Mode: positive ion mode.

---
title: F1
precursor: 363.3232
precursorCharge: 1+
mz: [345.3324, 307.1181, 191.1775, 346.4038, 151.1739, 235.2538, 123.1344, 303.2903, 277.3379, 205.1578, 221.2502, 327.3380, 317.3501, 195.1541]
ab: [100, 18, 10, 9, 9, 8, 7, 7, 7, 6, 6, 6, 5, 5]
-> Best ion formula, uncertain: C24H43O2+. This scan alone may not settle the call. Some main peaks are unassigned, so the spectrum may be mixed. It comes off at 21.1 min.

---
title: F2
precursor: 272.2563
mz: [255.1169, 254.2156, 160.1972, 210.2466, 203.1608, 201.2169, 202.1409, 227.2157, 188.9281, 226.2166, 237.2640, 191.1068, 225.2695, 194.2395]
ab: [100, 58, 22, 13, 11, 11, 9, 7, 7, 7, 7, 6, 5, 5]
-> Best ion formula, uncertain: C16H34NO2+. Some main peaks are unassigned, so the spectrum may be mixed. It comes off at 23.0 min.

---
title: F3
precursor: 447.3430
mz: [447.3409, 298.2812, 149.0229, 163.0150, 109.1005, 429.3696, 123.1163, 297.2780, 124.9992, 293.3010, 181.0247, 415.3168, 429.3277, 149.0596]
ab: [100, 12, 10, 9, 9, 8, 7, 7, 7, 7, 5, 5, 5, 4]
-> Precursor loses CH4O to 415.3168. Low-mass fragments fit 123.1163 C9H15+, 109.1005 C8H13+. It comes off at 23.0 min.

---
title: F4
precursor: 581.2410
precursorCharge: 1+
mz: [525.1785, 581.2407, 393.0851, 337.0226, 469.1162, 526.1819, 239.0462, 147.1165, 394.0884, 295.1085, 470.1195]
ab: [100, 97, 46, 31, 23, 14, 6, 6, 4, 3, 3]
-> Precursor loses C4H8 to 525.1785. Low-mass fragments fit 147.1165 C11H15+. It comes off at 23.1 min.

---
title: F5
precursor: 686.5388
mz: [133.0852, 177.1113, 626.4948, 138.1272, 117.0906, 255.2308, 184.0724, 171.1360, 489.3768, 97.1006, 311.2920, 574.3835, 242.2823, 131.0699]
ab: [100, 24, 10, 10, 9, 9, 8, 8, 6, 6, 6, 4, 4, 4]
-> Best ion formula, uncertain: C35H76NO11+. Confidence 0.67. It comes off at 25.0 min.
Structure candidates for C35H72O11 [M+NH4]+, most likely first: CCCCCCCCCCCCCCCOCCOCCOCCOCCOCCOCCOCCOCCOCCOCCO: 40%; something else: 60%

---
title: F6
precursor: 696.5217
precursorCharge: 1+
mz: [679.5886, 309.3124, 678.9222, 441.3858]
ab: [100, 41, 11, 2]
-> Likely inorganic or metal-containing ion. Confidence 0.65. It comes off at 25.2 min.

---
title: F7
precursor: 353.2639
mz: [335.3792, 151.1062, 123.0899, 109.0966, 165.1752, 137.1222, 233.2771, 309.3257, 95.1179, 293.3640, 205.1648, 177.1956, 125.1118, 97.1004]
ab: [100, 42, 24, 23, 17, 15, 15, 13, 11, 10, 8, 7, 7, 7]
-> Best ion formula, uncertain: C19H38NaO4+. This ion alone may not settle the call. It comes off at 25.7 min.

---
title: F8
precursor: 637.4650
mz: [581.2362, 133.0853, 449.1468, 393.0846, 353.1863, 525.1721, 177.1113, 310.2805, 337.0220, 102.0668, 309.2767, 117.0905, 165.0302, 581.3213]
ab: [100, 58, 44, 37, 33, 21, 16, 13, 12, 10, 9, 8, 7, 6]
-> Low-mass fragments fit 133.0853 C6H13O3+, 117.0905 C6H13O2+. Often a marker: 133.0853 (polyethylene glycol unit); isomers are possible. It comes off at 26.8 min.

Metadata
Source: Homo sapiens
Instrument: LTQ Orbitrap Velos
Run details: treatment: icMERS-CoV infection; method: lipidomics, positive mode, HSS T3 column, LTQ Orbitrap Velos; extract: MPLEx chloroform phase (lipids); material: primary human microvascular endothelial cells; time: 12 h
Dataset: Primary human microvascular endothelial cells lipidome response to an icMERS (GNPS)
